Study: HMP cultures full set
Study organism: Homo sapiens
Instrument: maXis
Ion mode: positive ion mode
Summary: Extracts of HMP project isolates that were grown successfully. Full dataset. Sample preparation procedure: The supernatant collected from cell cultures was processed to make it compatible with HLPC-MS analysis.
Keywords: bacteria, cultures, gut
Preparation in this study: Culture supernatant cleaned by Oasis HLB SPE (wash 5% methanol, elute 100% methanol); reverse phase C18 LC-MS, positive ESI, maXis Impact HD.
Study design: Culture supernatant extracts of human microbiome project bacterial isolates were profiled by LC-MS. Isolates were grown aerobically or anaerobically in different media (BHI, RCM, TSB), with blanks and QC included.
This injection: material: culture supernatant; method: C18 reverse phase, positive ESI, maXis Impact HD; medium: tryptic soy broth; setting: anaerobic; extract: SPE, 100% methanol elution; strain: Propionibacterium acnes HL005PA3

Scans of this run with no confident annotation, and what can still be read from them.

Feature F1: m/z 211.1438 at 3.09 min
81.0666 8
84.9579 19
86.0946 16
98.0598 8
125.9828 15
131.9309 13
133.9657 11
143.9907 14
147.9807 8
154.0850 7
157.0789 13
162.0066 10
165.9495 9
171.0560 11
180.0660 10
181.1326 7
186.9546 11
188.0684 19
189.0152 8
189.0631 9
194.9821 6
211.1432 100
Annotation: C11H19N2O2+; most likely C11H18N2O2 as [M+H]+. No structure assigned. Much of the strong signal is not assigned to this ion.

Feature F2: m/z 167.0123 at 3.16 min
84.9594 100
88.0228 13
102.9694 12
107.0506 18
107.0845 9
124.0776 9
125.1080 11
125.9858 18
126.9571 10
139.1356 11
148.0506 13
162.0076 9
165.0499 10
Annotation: Probably not a sample metabolite as such: calcium adduct ion, CaC5H7N2O2+. This scan alone may not settle the call.

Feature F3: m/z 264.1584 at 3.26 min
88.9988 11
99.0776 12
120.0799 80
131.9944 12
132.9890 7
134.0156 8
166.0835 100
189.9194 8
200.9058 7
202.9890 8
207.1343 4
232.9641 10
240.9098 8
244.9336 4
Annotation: Composition C15H22NO3+; not identified further. This scan alone may not settle the call. Much of the strong signal is not assigned to this ion.

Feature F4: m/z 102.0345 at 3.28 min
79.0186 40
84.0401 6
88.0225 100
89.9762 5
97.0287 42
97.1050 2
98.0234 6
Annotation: Not annotated.

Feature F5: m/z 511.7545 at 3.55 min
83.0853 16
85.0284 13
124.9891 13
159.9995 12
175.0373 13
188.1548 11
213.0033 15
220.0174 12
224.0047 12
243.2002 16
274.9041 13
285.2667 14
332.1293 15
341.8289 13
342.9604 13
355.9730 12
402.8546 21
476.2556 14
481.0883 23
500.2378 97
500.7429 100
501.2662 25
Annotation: Small ions: 85.0284 C4H5O2+, 83.0853 C6H11+.

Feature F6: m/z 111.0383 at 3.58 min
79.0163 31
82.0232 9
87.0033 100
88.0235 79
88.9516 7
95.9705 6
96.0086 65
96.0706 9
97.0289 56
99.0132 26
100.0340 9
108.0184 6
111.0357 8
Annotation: No confident match or formula.

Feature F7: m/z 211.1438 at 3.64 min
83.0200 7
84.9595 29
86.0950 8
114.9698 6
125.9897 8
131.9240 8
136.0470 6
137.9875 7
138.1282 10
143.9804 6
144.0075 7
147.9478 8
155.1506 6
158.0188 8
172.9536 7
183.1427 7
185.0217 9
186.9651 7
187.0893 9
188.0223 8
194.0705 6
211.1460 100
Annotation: Small ions: 138.1282 C9H16N+, 86.0950 C5H12N+. Often a marker: 86.0950 (leucine or isoleucine immonium); isomers are possible.

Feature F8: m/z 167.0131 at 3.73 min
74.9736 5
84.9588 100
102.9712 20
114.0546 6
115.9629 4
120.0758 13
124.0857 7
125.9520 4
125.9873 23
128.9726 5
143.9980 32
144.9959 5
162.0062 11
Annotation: Reads as inorganic or metal-containing ion.

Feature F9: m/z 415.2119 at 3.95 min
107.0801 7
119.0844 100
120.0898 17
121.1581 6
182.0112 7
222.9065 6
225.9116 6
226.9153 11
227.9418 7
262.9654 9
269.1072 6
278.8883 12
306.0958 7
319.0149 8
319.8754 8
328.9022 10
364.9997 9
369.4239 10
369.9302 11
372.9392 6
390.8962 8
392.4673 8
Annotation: C24H31O6+; most likely C24H30O6 as [M+H]+. No structure assigned. This scan alone may not settle the call.
Fragment ions: m/z 119.0844 C9H11+

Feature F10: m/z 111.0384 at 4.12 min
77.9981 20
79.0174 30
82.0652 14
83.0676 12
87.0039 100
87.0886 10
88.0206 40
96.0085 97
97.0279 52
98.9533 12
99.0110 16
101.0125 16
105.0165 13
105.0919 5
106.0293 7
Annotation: Unassigned.

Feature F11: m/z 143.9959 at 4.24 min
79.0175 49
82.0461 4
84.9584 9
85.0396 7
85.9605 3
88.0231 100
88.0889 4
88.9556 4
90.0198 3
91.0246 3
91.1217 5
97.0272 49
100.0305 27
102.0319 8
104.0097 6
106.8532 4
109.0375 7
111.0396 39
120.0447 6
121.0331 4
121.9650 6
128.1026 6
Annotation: Small ions: 79.0175 C5H3O+.

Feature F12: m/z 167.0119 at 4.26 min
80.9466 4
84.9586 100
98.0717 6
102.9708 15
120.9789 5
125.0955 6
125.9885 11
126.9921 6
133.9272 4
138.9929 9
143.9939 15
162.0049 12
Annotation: Reads as inorganic or metal-containing ion.

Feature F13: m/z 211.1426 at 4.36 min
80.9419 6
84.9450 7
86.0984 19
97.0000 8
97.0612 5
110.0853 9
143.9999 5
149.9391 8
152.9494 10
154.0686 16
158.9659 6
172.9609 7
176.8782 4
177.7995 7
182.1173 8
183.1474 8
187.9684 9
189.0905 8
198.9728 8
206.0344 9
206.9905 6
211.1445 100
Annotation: Composition C11H19N2O2+; not identified further. This scan alone may not settle the call.

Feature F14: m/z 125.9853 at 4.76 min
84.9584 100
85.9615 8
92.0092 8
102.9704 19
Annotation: Probably not a sample metabolite as such: calcium adduct ion, CaC3H4NO2+. This scan alone may not settle the call.

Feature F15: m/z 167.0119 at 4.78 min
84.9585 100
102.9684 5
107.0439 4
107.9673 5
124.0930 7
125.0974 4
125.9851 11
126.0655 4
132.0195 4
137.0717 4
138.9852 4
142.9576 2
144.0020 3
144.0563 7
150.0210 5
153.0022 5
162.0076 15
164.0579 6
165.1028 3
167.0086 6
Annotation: Reads as inorganic or metal-containing ion.

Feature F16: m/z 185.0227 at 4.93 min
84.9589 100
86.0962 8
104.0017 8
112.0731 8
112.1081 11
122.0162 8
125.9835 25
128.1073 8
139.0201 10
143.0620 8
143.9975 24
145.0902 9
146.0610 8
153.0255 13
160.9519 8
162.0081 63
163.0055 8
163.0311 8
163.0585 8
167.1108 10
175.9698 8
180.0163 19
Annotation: Not annotated.

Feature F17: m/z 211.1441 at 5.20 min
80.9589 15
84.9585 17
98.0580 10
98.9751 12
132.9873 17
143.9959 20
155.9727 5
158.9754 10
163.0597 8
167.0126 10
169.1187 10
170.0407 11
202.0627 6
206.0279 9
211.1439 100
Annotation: Composition C11H19N2O2+; not identified further. This scan alone may not settle the call.

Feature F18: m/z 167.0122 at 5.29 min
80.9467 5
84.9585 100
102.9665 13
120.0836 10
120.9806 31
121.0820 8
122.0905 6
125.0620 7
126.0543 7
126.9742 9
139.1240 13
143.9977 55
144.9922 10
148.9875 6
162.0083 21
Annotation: Reads as inorganic or metal-containing ion.

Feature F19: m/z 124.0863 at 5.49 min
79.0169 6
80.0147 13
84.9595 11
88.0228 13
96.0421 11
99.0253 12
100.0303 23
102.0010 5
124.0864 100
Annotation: Composition C6H10N3+; not identified further. This scan alone may not settle the call.

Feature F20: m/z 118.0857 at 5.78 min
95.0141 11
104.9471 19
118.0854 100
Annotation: Tentative composition C5H12NO2+. This scan alone may not settle the call.

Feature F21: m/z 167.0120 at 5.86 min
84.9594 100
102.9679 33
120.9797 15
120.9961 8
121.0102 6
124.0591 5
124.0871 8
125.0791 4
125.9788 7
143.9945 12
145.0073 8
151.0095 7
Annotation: Reads as inorganic or metal-containing ion.

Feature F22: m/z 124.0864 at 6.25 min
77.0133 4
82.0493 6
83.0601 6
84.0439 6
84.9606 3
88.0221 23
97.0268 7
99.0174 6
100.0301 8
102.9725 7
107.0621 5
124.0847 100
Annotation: Small ions: 83.0601 C4H7N2+.
